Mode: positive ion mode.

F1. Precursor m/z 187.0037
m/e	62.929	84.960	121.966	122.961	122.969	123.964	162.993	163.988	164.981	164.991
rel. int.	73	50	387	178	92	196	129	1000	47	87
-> Reads as inorganic or metal-containing ion. Retention 12.0 min.

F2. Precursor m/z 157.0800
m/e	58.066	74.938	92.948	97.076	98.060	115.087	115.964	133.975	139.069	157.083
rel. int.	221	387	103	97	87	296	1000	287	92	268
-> Formula: undetermined. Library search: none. Retention 11.8 min.

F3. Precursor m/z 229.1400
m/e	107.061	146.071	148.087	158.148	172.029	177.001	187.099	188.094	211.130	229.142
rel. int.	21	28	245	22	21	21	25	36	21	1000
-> Formula: undetermined. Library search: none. Retention 11.7 min.

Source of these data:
Mass spectrometer: Q Exactive
Study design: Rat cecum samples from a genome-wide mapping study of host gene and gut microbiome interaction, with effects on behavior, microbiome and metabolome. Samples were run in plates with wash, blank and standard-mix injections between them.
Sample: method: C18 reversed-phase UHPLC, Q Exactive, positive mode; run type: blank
Study: SEED - Rat Cecum
